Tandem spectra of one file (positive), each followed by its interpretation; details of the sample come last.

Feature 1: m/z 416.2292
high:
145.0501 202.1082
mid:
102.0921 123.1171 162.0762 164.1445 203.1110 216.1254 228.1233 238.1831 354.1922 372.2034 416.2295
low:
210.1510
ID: Ion C20H34NO8+, likely [M+H]+ of C20H33NO8; structure open. Confidence 0.90. Elutes at 3.2 min.
Ranked candidates for C20H33NO8 [M+H]+: COC(=O)CCC(=O)OC1CC(C)(C)N(CCOC(=O)CCC(=O)O)C(C)(C)C1 (in silico) (21%); none of these (79%)
Peak formulas, by exact mass: 102.0921 C5H12NO+; 123.1171 C9H15+; 145.0501 C6H9O4+; 162.0762 C6H12NO4+; 164.1445 C11H18N+; 202.1082 C9H16NO4+; 210.1510 C12H20NO2+; 216.1254 C10H18NO4+; 228.1233 C11H18NO4+; 354.1922 C18H28NO6+ (loss of C2H6O2); 372.2034 C18H30NO7+ (loss of C2H4O); 416.2295 C20H34NO8+ (precursor)

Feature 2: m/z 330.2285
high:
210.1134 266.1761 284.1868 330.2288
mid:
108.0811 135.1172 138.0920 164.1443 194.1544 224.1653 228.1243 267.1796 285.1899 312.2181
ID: Ion formula probably C17H32NO5+. Confidence 0.54. Elutes at 3.2 min.
Peak formulas, by exact mass: 108.0811 C7H10N+; 135.1172 C10H15+; 138.0920 C8H12NO+; 164.1443 C11H18N+; 194.1544 C12H20NO+; 224.1653 C13H22NO2+; 228.1243 C11H18NO4+; 266.1761 C15H24NO3+ (loss of C2H8O2); 284.1868 C15H26NO4+ (loss of C2H6O); 312.2181 C17H30NO4+ (loss of H2O); 330.2288 C17H32NO5+ (precursor)

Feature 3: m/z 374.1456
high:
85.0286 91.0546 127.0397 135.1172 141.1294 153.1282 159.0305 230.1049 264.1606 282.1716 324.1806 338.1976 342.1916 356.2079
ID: Small ions: 135.1172 C10H15+, 91.0546 C7H7+, 85.0286 C4H5O2+. No formula scored well. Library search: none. Elutes at 3.3 min.

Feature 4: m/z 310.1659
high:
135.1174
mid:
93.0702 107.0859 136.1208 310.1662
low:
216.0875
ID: Ion formula probably C16H24NO5+. Confidence 0.53. Elutes at 3.4 min.
Peak formulas, by exact mass: 93.0702 C7H9+; 107.0859 C8H11+; 135.1174 C10H15+; 216.0875 C9H14NO5+ (loss of C7H10); 310.1662 C16H24NO5+ (precursor)

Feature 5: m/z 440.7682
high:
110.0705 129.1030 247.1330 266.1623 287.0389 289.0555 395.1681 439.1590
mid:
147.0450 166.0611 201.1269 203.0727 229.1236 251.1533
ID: No formula scored well. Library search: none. Elutes at 3.6 min.

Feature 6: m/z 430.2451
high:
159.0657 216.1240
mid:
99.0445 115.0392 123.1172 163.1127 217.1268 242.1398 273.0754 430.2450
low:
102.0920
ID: [M+H]+ of C21H35NO8, probably COC(=O)CCC(=O)OCCN1C(C)(C)CC(OC(=O)CCC(=O)OC)CC1(C)C. Likely class: Carboxylic acids and derivatives. Confidence 0.77. Elutes at 3.6 min.
Ranked candidates for C21H35NO8 [M+H]+: COC(=O)CCC(=O)OCCN1C(C)(C)CC(OC(=O)CCC(=O)OC)CC1(C)C (77%); none of these (23%)
Peak formulas, by exact mass: 99.0445 C5H7O2+; 102.0920 C5H12NO+; 115.0392 C5H7O3+ (piece *C(=O)CCC(=O)OC); 123.1172 C9H15+; 159.0657 C7H11O4+ (piece *CCOC(=O)CCC(=O)OC); 163.1127 C11H15O+; 216.1240 C10H18NO4+; 242.1398 C12H20NO4+; 430.2450 C21H36NO8+ (precursor)

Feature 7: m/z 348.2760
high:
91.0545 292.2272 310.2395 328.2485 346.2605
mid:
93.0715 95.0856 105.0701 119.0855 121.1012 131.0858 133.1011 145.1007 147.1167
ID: Ion formula probably C18H38NO5+. Confidence 0.84. Elutes at 3.6 min.
Peak formulas, by exact mass: 91.0545 C7H7+; 95.0856 C7H11+; 105.0701 C8H9+; 119.0855 C9H11+; 121.1012 C9H13+; 131.0858 C10H11+; 133.1011 C10H13+; 145.1007 C11H13+; 147.1167 C11H15+

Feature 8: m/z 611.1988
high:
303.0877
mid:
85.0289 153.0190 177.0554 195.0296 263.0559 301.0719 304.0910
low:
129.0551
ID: [M+H]+ of C28H34O15; a weak lead is Hesperidin, COc1ccc(C2CC(=O)c3c(O)cc(OC4OC(COC5OC(C)C(O)C(O)C5O)C(O)C(O)C4O)cc3O2)cc1O or something close to it. Likely class: Flavonoids. Confidence 0.52. Elutes at 3.7 min.
Ranked candidates for C28H34O15 [M+H]+: Hesperidin, COc1ccc(C2CC(=O)c3c(O)cc(OC4OC(COC5OC(C)C(O)C(O)C5O)C(O)C(O)C4O)cc3O2)cc1O (52%); Neohesperidin, COc1ccc(C2CC(=O)c3c(O)cc(OC4OC(CO)C(O)C(O)C4OC4OC(C)C(O)C(O)C4O)cc3O2)cc1O (15%); none of these (33%)
Peak formulas, by exact mass: 85.0289 C4H5O2+; 129.0551 C6H9O3+; 153.0190 C7H5O4+; 177.0554 C10H9O3+; 195.0296 C9H7O5+; 263.0559 C13H11O6+; 301.0719 C16H13O6+; 303.0877 C16H15O6+

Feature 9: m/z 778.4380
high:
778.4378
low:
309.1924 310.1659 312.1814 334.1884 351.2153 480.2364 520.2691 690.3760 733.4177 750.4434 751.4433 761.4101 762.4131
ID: Ion C38H56N11O7+, likely [M+H]+ of C38H55N11O7; structure open. Likely class: Carboxylic acids and derivatives. Confidence 0.81. Elutes at 3.8 min.
Peak formulas, by exact mass: 690.3760 C35H48N9O6+ (loss of C3H8N2O); 733.4177 C37H53N10O6+ (loss of CH3NO); 750.4434 C37H56N11O6+ (loss of CO); 761.4101 C38H53N10O7+ (loss of NH3); 778.4378 C38H56N11O7+ (precursor)

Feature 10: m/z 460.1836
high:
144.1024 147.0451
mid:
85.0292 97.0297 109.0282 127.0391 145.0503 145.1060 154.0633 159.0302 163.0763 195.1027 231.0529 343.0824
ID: Formula candidates: C20H30NO11+ (89% of fragment height). Assuming C20H30NO11+: main product ions: 343.0824 C18H15O7+, 195.1027 C11H15O3+, 163.0763 C10H11O2+, 159.0302 C6H7O5+, 147.0451 C9H7O2+, 145.0503 C6H9O4+, 127.0391 C6H7O3+, 109.0282 C6H5O2+, 97.0297 C5H5O2+, 85.0292 C4H5O2+. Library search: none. Elutes at 4.1 min.

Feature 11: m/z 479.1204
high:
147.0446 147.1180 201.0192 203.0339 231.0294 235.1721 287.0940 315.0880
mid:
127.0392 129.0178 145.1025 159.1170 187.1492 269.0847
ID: Ion formula probably C22H23O12+. Confidence 0.67. Elutes at 4.1 min.
Peak formulas, by exact mass: 127.0392 C6H7O3+; 129.0178 C5H5O4+; 145.1025 C11H13+; 147.0446 C9H7O2+; 147.1180 C11H15+; 159.1170 C12H15+; 187.1492 C14H19+; 203.0339 C11H7O4+; 231.0294 C12H7O5+; 287.0940 C16H15O5+; 315.0880 C17H15O6+

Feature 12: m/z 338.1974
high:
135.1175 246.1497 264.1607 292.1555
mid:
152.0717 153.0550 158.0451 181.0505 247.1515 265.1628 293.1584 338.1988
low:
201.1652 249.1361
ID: Ion formula probably C18H28NO5+. This spectrum alone may not be enough to confirm it. Confidence 0.66. Elutes at 4.4 min.
Peak formulas, by exact mass: 135.1175 C10H15+; 152.0717 C8H10NO2+; 153.0550 C8H9O3+; 158.0451 C6H8NO4+; 181.0505 C9H9O4+; 201.1652 C15H21+; 246.1497 C15H20NO2+ (loss of C3H8O3); 264.1607 C15H22NO3+ (loss of C3H6O2); 292.1555 C16H22NO4+ (loss of C2H6O); 338.1988 C18H28NO5+ (precursor)

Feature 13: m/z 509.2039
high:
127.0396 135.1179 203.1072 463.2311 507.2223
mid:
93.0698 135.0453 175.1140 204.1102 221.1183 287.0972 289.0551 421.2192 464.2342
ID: Ion formula probably C25H33O11+. Elutes at 4.9 min.

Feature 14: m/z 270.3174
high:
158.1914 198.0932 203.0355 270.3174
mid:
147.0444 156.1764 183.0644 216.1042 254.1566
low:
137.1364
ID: Composition C18H40N+; not identified further. Elutes at 6.3 min.

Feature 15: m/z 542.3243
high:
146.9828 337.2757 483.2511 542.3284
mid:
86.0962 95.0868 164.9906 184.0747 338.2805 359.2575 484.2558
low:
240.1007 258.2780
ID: Ion C26H50NNaO7P+, likely [M+Na]+ of C26H50NO7P; structure open. Likely class: Glycerophospholipids. Confidence 0.99. Elutes at 6.3 min.
Peak formulas, by exact mass: 86.0962 C5H12N+; 95.0868 C7H11+; 146.9828 C2H5NaO4P+; 337.2757 C21H37O3+; 483.2511 C23H41NaO7P+ (loss of C3H9N); 542.3284 C26H50NNaO7P+ (precursor)

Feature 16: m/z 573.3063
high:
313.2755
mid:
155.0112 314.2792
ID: Probably LPI 16:0, C25H49O12P, as [M+H]+. Confidence 0.90. Elutes at 6.5 min.
Peak formulas, by exact mass: 155.0112 C3H8O5P+; 313.2755 C19H37O3+

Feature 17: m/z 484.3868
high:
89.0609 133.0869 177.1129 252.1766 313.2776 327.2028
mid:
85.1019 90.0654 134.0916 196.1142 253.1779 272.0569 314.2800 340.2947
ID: Ion formula probably C24H54NO8+. Confidence 0.65. Elutes at 6.7 min.
Ranked candidates for C24H50O8 [M+NH4]+: CCCCCCCCCCOCCOCCOCCOCCOCCOCCOCCO (30%); none of these (70%)
Peak formulas, by exact mass: 85.1019 C6H13+; 89.0609 C4H9O2+; 133.0869 C6H13O3+; 177.1129 C8H17O4+; 327.2028 C14H31O8+

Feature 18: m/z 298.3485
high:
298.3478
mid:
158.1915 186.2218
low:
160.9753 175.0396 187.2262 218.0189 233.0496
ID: Composition C20H44N+; not identified further. A better scan would help confirm this. Confidence 0.95. Elutes at 6.9 min.
Peak formulas, by exact mass: 158.1915 C10H24N+; 186.2218 C12H28N+; 298.3478 C20H44N+ (precursor)

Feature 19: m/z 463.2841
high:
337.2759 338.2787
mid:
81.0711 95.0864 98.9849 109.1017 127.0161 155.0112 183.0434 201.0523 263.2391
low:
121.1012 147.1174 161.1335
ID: [M+H]+ of C23H43O7P; a weak lead is CCCCCC=CCC=CCCCCCCCC(=O)OCC(O)COP(=O)(O)OCC or something close to it. Likely class: Glycerophospholipids. Confidence 0.53. Elutes at 7.2 min.
Ranked candidates for C23H43O7P [M+H]+: CCCCCC=CCC=CCCCCCCCC(=O)OCC(O)COP(=O)(O)OCC (41%); CCCCCC=CCC=CCCCCCCCC(=O)OC(CO)COP(=O)(O)OCC (in silico) (5%); none of these (54%)
Peak formulas, by exact mass: 81.0711 C6H9+; 95.0864 C7H11+; 98.9849 H4O4P+; 109.1017 C8H13+; 121.1012 C9H13+; 127.0161 C2H8O4P+; 147.1174 C11H15+; 155.0112 C3H8O5P+; 161.1335 C12H17+; 183.0434 C5H12O5P+; 201.0523 C5H14O6P+; 263.2391 C18H31O+; 337.2759 C21H37O3+

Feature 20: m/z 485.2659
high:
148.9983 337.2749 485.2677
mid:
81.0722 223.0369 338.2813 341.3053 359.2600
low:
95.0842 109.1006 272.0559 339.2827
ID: [M+Na]+ of C23H43O7P; a weak lead is CCCCCC=CCC=CCCCCCCCC(=O)OCC(O)COP(=O)(O)OCC or something close to it. Likely class: Glycerophospholipids. Confidence 0.52. Elutes at 7.2 min.
Ranked candidates for C23H43O7P [M+Na]+: CCCCCC=CCC=CCCCCCCCC(=O)OCC(O)COP(=O)(O)OCC (35%); CCCCCC=CCC=CCCCCCCCC(=O)OCC(O)COP(=O)(OC)OC (in silico) (7%); none of these (58%)
Peak formulas, by exact mass: 109.1006 C8H13+; 148.9983 C2H7NaO4P+; 341.3053 C21H41O3+; 485.2677 C23H43NaO7P+ (precursor)

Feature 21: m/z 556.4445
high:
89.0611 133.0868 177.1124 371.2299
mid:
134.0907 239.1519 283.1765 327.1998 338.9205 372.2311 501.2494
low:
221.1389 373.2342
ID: [M+NH4]+ of C28H58O9; probably Octaethylene glycol monododecyl ether, CCCCCCCCCCCCOCCOCCOCCOCCOCCOCCOCCOCCO or a near isomer. Likely class: Organooxygen compounds. Confidence 0.73. Elutes at 7.4 min.
Ranked candidates for C28H58O9 [M+NH4]+: Octaethylene glycol monododecyl ether, CCCCCCCCCCCCOCCOCCOCCOCCOCCOCCOCCOCCO (73%); none of these (27%)
Peak formulas, by exact mass: 89.0611 C4H9O2+; 133.0868 C6H13O3+; 177.1124 C8H17O4+; 221.1389 C10H21O5+; 283.1765 C12H27O7+; 371.2299 C16H35O9+

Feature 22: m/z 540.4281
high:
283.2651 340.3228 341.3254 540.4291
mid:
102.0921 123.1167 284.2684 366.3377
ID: Ion C31H58NO6+, likely [M+H]+ of C31H57NO6; structure open. Likely class: Fatty Acyls. Confidence 0.81. Elutes at 7.5 min.
Ranked candidates for C31H57NO6 [M+H]+: CCCCCCCCCCCCCCCC(=O)OCCN1C(C)(C)CC(OC(=O)CCC(=O)O)CC1(C)C (in silico) (23%); none of these (77%)
Peak formulas, by exact mass: 102.0921 C5H12NO+; 123.1167 C9H15+; 283.2651 C18H35O2+; 340.3228 C21H42NO2+; 366.3377 C23H44NO2+; 540.4291 C31H58NO6+ (precursor)

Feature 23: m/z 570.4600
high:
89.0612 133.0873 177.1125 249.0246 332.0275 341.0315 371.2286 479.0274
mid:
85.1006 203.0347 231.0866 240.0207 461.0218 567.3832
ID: Composition C29H64NO9+; not identified further. A better scan would help confirm this. Elutes at 7.6 min.

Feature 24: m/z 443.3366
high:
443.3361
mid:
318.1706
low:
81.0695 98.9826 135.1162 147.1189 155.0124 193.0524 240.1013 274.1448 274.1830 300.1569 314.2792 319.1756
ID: Ion formula probably C23H48NaO6+. This ion alone may not settle the call. Elutes at 7.7 min.

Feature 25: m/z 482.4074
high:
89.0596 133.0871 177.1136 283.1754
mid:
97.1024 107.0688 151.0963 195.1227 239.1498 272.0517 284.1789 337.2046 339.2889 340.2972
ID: Ion C25H56NO7+, likely [M+NH4]+ of C25H52O7; structure open. Likely class: Organooxygen compounds. Confidence 0.87. Elutes at 7.8 min.
Ranked candidates for C25H52O7 [M+NH4]+: CCCCCCCCCCCCCOCCOCCOCCOCCOCCOCCO (27%); CCCCCCCCCCCC(C)OCCOCCOCCOCCOCCOCCO (in silico) (8%); none of these (65%)
Peak formulas, by exact mass: 97.1024 C7H13+; 151.0963 C6H15O4+; 195.1227 C8H19O5+; 239.1498 C10H23O6+; 283.1754 C12H27O7+

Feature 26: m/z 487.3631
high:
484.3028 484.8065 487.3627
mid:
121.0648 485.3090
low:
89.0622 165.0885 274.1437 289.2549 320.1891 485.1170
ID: Composition C25H52NaO7+; not identified further. This ion alone may not settle the call. Much of the strong signal is not assigned to this ion. Elutes at 7.9 min.

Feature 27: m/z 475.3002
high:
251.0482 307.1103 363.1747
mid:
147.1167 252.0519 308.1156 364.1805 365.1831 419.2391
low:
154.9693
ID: Ion C28H44O4P+, likely [M+H]+ of C28H43O4P; structure open. Likely class: Organic phosphoric acids and derivatives. Confidence 0.90. Elutes at 8.2 min.
Ranked candidates for C28H43O4P [M+H]+: bis(2,4-ditert-butylphenyl) hydrogen phosphate, CC(C)(C)c1ccc(OP(=O)(O)Oc2ccc(C(C)(C)C)cc2C(C)(C)C)c(C(C)(C)C)c1 (30%); bis(2,6-ditert-butylphenyl) hydrogen phosphate, CC(C)(C)c1cccc(C(C)(C)C)c1OP(=O)(O)Oc1c(C(C)(C)C)cccc1C(C)(C)C (7%); CC(C)(C)CC(C)(C)c1ccc(OP(=O)(O)Oc2ccc(C(C)(C)CC(C)(C)C)cc2)cc1 (4%); bis(3,5-ditert-butylphenyl) hydrogen phosphate, CC(C)(C)c1cc(OP(=O)(O)Oc2cc(C(C)(C)C)cc(C(C)(C)C)c2)cc(C(C)(C)C)c1 (3%); none of these (56%)
Peak formulas, by exact mass: 147.1167 C11H15+; 251.0482 C12H12O4P+; 307.1103 C16H20O4P+; 363.1747 C20H28O4P+; 419.2391 C24H36O4P+ (loss of C4H8)

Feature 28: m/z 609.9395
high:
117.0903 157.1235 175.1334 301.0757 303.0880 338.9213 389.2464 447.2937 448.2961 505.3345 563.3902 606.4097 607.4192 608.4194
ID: Small ions: 157.1235 C9H17O2+. No formula scored well. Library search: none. Elutes at 8.5 min.

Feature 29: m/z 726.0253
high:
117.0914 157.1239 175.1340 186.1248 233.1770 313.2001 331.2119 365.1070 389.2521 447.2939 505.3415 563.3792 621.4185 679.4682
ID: Small ions: 157.1239 C9H17O2+. No formula scored well. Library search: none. Elutes at 9.3 min.

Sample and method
Source given for the study: food metagenome
Instrument: maXis
Preparation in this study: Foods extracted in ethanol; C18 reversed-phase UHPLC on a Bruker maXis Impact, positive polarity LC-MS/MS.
Sample metadata: method: C18 RP-UHPLC, positive mode, maXis Impact; extract: ethanol; dose: 1x dilution; material: food
Dataset: FOOD Project - Plate 1
Keywords: Global FoodOmics, plate_1, simple and complex
